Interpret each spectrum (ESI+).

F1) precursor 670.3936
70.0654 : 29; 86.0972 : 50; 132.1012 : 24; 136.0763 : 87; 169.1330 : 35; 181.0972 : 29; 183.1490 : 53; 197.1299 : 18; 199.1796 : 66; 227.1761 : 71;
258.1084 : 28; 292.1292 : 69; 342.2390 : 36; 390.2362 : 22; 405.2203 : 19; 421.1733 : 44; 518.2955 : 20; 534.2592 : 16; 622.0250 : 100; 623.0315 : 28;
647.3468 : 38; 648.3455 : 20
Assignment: Low-mass fragments fit 136.0763 C8H10NO+, 86.0972 C5H12N+, 70.0654 C4H8N+. Formula: undetermined. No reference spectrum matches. It comes off at 302 s.

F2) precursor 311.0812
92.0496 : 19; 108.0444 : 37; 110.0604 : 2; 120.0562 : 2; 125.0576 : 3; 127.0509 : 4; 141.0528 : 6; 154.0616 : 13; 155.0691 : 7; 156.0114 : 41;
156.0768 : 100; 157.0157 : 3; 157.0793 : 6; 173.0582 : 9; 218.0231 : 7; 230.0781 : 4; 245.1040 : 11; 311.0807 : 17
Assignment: [M+H]+ of C12H14N4O4S, probably Sulfadimethoxine, COc1cc(NS(=O)(=O)c2ccc(N)cc2)nc(OC)n1. It comes off at 263 s.
Ranked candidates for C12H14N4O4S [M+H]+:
- 0.79 Sulfadimethoxine, COc1cc(NS(=O)(=O)c2ccc(N)cc2)nc(OC)n1
- 0.09 sulphamoprine, COc1cc(OC)nc(NS(=O)(=O)c2ccc(N)cc2)n1
- 0.05 Sulfadoxine, COc1ncnc(NS(=O)(=O)c2ccc(N)cc2)c1OC
- 0.07 other
Peaks:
- 311.0807 C12H15N4O4S+ (precursor)
- 245.1040 C12H13N4O2+
- 218.0231 C6H8N3O4S+
- 156.0768 C6H10N3O2+
- 156.0114 C6H6NO2S+
- 154.0616 C6H8N3O2+
- 127.0509 C5H7N2O2+
- 108.0444 C6H6NO+
- 92.0496 C6H6N+

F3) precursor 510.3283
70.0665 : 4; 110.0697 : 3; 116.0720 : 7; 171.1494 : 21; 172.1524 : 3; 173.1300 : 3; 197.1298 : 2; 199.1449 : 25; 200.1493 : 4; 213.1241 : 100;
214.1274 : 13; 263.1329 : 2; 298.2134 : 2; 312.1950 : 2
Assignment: [M+H]+ of C25H43N5O6; probably CC(C)C(N)C(=O)NC(C(=O)NC(C(=O)N1CCCC1C(=O)N1CCCC1C(=O)O)C(C)C)C(C)C or a near isomer. It comes off at 199 s.
Ranked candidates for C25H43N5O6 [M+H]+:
- 0.77 CC(C)C(N)C(=O)NC(C(=O)NC(C(=O)N1CCCC1C(=O)N1CCCC1C(=O)O)C(C)C)C(C)C
- 0.23 other
Peaks:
- 213.1241 C10H17N2O3+
- 199.1449 C10H19N2O2+
- 171.1494 C9H19N2O+

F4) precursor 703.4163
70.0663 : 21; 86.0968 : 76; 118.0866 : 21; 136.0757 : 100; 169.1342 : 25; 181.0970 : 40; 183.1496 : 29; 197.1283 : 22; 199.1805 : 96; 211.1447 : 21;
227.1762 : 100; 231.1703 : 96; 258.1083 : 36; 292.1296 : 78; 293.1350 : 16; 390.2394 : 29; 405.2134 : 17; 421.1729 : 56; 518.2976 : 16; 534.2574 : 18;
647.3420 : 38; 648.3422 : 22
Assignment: Low-mass fragments fit 169.1342 C9H17N2O+, 136.0757 C8H10NO+, 118.0866 C5H12NO2+, 86.0968 C5H12N+. Formula: undetermined. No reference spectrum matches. It comes off at 307 s.

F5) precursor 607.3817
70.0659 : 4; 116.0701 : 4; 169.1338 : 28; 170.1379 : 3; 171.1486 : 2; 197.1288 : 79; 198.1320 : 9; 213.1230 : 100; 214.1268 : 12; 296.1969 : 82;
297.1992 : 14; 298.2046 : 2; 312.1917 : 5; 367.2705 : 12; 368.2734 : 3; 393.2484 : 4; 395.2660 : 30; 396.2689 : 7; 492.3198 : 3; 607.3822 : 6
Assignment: [M+H]+ of C30H50N6O7; a weak lead is CC(C)C(NC(=O)C1CCCN1)C(=O)NC(C(=O)NC(C(=O)N1CCCC1C(=O)N1CCCC1C(=O)O)C(C)C)C(C)C or something close to it. It comes off at 217 s.
Ranked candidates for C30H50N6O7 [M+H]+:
- 0.65 CC(C)C(NC(=O)C1CCCN1)C(=O)NC(C(=O)NC(C(=O)N1CCCC1C(=O)N1CCCC1C(=O)O)C(C)C)C(C)C
- 0.04 CC(C)C(N)C(=O)N1CCCC1C(=O)NC(C(=O)NC(C(=O)N1CCCC1C(=O)N1CCCC1C(=O)O)C(C)C)C(C)C (in silico)
- 0.31 other
Peaks:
- 607.3822 C30H51N6O7+ (precursor)
- 395.2660 C20H35N4O4+
- 393.2484 C20H33N4O4+
- 312.1917 C15H26N3O4+
- 296.1969 C15H26N3O3+
- 213.1230 C10H17N2O3+
- 197.1288 C10H17N2O2+
- 169.1338 C9H17N2O+

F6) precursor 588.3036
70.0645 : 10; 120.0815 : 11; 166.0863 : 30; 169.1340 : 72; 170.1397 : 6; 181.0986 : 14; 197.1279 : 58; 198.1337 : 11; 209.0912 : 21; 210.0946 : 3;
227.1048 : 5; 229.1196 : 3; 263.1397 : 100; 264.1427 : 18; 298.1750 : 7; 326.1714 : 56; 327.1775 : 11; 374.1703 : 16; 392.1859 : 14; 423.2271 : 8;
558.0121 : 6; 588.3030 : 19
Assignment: [M+H]+ of C29H41N5O8; probably CC(C)C(NC(=O)C1CCCN1)C(=O)NC(CCC(=O)O)C(=O)N1CCCC1C(=O)NC(Cc1ccccc1)C(=O)O or a near isomer. It comes off at 227 s.
Ranked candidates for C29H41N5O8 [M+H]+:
- 0.80 CC(C)C(NC(=O)C1CCCN1)C(=O)NC(CCC(=O)O)C(=O)N1CCCC1C(=O)NC(Cc1ccccc1)C(=O)O
- 0.20 other
Peaks:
- 588.3030 C29H42N5O8+ (precursor)
- 423.2271 C25H31N2O4+
- 392.1859 C24H26NO4+
- 374.1703 C19H24N3O5+
- 326.1714 C15H24N3O5+
- 263.1397 C14H19N2O3+
- 209.0912 C8H11N5O2+•
- 197.1279 C10H17N2O2+
- 169.1340 C9H17N2O+
- 166.0863 C9H12NO2+
- 120.0815 C8H10N+
- 70.0645 C4H8N+

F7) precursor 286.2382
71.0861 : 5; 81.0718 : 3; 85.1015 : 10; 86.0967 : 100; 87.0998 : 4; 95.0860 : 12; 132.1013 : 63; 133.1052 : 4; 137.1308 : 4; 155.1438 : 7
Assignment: [M+H]+ of C16H31NO3; a weak lead is 2-(decanoylamino)hexanoic acid, CCCCCCCCCC(=O)NC(CCCC)C(=O)O or something close to it. It comes off at 410 s.
Ranked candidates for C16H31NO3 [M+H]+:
- 0.30 Leu-C10:0, CCCCCCCCCC(=O)NC(CC(C)C)C(=O)O
- 0.04 2-(decanoylamino)hexanoic acid, CCCCCCCCCC(=O)NC(CCCC)C(=O)O
- 0.03 2-(decanoylamino)-3-methylpentanoic acid, CCCCCCCCCC(=O)NC(C(=O)O)C(C)CC (in silico)
- 0.63 other
Peaks:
- 155.1438 C10H19O+
- 132.1013 C6H14NO2+
- 95.0860 C7H11+
- 86.0967 C5H12N+
- 85.1015 C6H13+
- 71.0861 C5H11+

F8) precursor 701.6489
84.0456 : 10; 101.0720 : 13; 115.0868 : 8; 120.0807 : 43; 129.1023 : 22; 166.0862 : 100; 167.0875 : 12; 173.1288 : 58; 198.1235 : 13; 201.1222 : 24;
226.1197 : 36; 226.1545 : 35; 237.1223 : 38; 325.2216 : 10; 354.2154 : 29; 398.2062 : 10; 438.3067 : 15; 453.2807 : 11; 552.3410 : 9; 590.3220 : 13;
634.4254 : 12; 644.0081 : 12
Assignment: Low-mass fragments fit 173.1288 C8H17N2O2+, 129.1023 C6H13N2O+, 120.0807 C8H10N+, 115.0868 C5H11N2O+. Formula: undetermined. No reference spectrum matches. It comes off at 250 s.

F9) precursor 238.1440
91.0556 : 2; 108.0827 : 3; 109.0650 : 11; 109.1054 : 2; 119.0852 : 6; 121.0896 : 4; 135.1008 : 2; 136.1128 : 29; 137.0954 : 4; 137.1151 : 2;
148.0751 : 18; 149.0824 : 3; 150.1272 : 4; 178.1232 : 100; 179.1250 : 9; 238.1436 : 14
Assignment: C13H20NO3+; most likely C13H19NO3 as [M+H]+. No structure assigned. It comes off at 331 s.
Peaks:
- 238.1436 C13H20NO3+ (precursor)
- 178.1232 C11H16NO+
- 150.1272 C10H16N+
- 148.0751 C9H10NO+
- 137.0954 C9H13O+
- 136.1128 C9H14N+
- 119.0852 C9H11+
- 109.0650 C7H9O+

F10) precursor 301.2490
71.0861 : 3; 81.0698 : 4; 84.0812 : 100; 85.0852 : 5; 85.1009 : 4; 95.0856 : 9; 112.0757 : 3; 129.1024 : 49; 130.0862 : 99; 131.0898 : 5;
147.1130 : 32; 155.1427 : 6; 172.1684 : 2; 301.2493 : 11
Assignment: [M+H]+ of C16H32N2O3; best candidate, uncertain: Lys-C10:0, CCCCCCCCCC(=O)NC(CCCCN)C(=O)O. It comes off at 294 s.
Ranked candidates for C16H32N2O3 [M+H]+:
- 0.65 Lys-C10:0, CCCCCCCCCC(=O)NC(CCCCN)C(=O)O
- 0.35 other
Peaks:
- 301.2493 C16H33N2O3+ (precursor)
- 155.1427 C10H19O+
- 147.1130 C6H15N2O2+
- 130.0862 C6H12NO2+
- 129.1024 C6H13N2O+
- 95.0856 C7H11+
- 84.0812 C5H10N+
- 81.0698 C6H9+

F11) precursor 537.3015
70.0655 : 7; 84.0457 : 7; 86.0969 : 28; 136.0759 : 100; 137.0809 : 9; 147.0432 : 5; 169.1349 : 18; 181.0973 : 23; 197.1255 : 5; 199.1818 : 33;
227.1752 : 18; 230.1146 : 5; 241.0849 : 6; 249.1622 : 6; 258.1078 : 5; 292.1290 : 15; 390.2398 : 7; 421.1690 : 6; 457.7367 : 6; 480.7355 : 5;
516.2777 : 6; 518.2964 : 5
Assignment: Low-mass fragments fit 136.0759 C8H10NO+, 86.0969 C5H12N+, 70.0655 C4H8N+. Formula: undetermined. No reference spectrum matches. It comes off at 306 s.

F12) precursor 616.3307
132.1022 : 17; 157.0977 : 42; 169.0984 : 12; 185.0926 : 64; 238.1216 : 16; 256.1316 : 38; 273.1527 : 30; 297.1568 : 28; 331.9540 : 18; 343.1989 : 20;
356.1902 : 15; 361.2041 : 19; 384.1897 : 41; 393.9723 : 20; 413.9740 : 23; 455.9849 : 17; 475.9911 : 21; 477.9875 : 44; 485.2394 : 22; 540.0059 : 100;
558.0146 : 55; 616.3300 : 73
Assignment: C26H46N7O10+; most likely C26H45N7O10 as [M+H]+. No structure assigned. It comes off at 168 s.
Peaks:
- 616.3300 C26H46N7O10+ (precursor)
- 361.2041 C10H29N6O8+
- 356.1902 C10H26N7O7+
- 343.1989 C15H27N4O5+
- 297.1568 C13H21N4O4+
- 273.1527 C6H21N6O6+
- 256.1316 C12H14N7+
- 238.1216 C14H14N4+•
- 185.0926 C8H13N2O3+
- 157.0977 C7H13N2O2+
- 132.1022 C6H14NO2+

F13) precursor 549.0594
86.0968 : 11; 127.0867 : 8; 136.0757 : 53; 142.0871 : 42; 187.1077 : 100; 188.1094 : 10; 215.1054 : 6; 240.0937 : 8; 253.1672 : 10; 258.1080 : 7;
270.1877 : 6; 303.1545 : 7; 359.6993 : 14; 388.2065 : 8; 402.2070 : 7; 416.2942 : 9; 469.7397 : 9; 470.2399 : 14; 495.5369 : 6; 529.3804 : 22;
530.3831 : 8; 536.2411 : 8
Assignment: Low-mass fragments fit 136.0757 C8H10NO+, 127.0867 C6H11N2O+, 86.0968 C5H12N+. Formula: undetermined. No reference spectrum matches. It comes off at 296 s.

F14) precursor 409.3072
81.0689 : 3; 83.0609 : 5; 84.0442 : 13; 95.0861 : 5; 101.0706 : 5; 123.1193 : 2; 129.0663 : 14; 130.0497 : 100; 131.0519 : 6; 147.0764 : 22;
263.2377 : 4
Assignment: A weak lead: FA 18:2 amide of glutamine, C23H40N2O4, [M+H]+. It comes off at 433 s.
Peaks:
- 263.2377 C18H31O+
- 147.0764 C5H11N2O3+
- 130.0497 C5H8NO3+
- 129.0663 C5H9N2O2+
- 101.0706 C4H9N2O+
- 95.0861 C7H11+
- 84.0442 C4H6NO+
- 83.0609 C4H7N2+

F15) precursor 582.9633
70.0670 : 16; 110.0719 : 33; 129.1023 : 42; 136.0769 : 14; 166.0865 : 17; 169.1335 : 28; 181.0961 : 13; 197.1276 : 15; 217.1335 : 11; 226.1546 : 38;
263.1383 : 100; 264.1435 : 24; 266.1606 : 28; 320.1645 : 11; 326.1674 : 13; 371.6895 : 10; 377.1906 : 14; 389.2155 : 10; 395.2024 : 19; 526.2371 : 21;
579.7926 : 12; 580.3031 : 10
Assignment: Low-mass fragments fit 169.1335 C9H17N2O+, 129.1023 C6H13N2O+. Formula: undetermined. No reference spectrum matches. It comes off at 244 s.

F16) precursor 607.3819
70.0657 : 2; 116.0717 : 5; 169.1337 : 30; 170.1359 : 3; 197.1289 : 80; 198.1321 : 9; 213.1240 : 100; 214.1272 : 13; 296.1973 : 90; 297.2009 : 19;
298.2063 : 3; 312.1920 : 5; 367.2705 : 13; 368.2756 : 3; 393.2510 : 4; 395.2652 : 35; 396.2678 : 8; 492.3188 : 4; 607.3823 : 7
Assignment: [M+H]+ of C30H50N6O7; a weak lead is CC(C)C(NC(=O)C1CCCN1)C(=O)NC(C(=O)NC(C(=O)N1CCCC1C(=O)N1CCCC1C(=O)O)C(C)C)C(C)C or something close to it. It comes off at 216 s.
Ranked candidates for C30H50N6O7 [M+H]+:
- 0.65 CC(C)C(NC(=O)C1CCCN1)C(=O)NC(C(=O)NC(C(=O)N1CCCC1C(=O)N1CCCC1C(=O)O)C(C)C)C(C)C
- 0.04 CC(C)C(N)C(=O)N1CCCC1C(=O)NC(C(=O)NC(C(=O)N1CCCC1C(=O)N1CCCC1C(=O)O)C(C)C)C(C)C (in silico)
- 0.31 other
Peaks:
- 607.3823 C30H51N6O7+ (precursor)
- 492.3188 C25H42N5O5+
- 395.2652 C20H35N4O4+
- 393.2510 C20H33N4O4+
- 312.1920 C15H26N3O4+
- 296.1973 C15H26N3O3+
- 213.1240 C10H17N2O3+
- 197.1289 C10H17N2O2+
- 169.1337 C9H17N2O+

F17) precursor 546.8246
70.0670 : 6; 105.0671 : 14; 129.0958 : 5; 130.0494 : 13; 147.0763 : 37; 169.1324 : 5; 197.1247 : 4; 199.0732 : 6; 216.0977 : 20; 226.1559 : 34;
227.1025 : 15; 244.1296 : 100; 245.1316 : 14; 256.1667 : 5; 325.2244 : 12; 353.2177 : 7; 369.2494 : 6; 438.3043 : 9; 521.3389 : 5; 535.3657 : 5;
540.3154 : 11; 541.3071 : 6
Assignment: Low-mass fragments fit 147.0763 C5H11N2O3+, 130.0494 C5H8NO3+. Formula: undetermined. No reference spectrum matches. It comes off at 218 s.

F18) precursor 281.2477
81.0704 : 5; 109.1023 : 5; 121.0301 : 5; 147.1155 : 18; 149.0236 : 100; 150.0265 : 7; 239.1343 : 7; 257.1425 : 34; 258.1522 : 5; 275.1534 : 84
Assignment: Ion formula C18H33O2+; adduct and structure open. A better scan would help confirm this. Much of the strong signal is not assigned to this ion. It comes off at 448 s.

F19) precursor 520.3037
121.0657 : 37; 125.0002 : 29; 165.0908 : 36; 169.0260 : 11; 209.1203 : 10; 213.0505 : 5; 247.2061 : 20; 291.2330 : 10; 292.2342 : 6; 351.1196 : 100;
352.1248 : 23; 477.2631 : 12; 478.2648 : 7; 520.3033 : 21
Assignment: Tentative formulas, best first: C25H47NO8P+ (score 0.34, explains 79%). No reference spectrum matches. It comes off at 381 s.

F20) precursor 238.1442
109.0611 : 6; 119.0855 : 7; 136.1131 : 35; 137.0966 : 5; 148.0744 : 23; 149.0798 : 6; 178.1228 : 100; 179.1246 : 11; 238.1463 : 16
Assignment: C13H20NO3+; most likely C13H19NO3 as [M+H]+. No structure assigned. A better scan would help confirm this. It comes off at 327 s.
Peaks:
- 238.1463 C13H20NO3+ (precursor)
- 178.1228 C11H16NO+
- 137.0966 C9H13O+
- 136.1131 C9H14N+
- 119.0855 C9H11+

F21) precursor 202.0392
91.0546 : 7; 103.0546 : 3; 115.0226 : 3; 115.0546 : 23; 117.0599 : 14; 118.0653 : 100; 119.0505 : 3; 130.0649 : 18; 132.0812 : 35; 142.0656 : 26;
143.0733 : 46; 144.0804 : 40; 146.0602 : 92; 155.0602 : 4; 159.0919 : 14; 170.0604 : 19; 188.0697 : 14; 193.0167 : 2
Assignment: Formula: undetermined. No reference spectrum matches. It comes off at 59 s.

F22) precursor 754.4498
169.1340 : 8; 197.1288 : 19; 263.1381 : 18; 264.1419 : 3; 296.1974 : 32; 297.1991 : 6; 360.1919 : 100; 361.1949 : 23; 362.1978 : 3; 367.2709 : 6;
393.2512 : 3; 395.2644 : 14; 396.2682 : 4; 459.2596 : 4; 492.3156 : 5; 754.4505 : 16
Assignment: C39H60N7O8+; most likely C39H59N7O8 as [M+H]+. No structure assigned. Likely class: Polypeptides. It comes off at 265 s.
Ranked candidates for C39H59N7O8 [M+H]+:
- 0.12 CC(C)C(N)C(=O)N1CCCC1C(=O)NC(C(=O)NC(C(=O)N1CCCC1C(=O)N1CCCC1C(=O)NC(Cc1ccccc1)C(=O)O)C(C)C)C(C)C (in silico)
- 0.88 other
Peaks:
- 754.4505 C39H60N7O8+ (precursor)
- 492.3156 C20H42N7O7+
- 360.1919 C19H26N3O4+
- 296.1974 C15H26N3O3+
- 263.1381 C12H17N5O2+•
- 197.1288 C10H17N2O2+
- 169.1340 C9H17N2O+

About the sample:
Source given for the study: food metagenome
MS platform: maXis
Preparation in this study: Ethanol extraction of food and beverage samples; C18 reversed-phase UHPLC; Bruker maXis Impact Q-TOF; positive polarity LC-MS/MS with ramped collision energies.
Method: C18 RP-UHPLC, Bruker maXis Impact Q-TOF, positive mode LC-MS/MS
Extract: ethanol
Material: food and beverage
Project: Global Foodomics dataset 3500
Keywords: food
Accession: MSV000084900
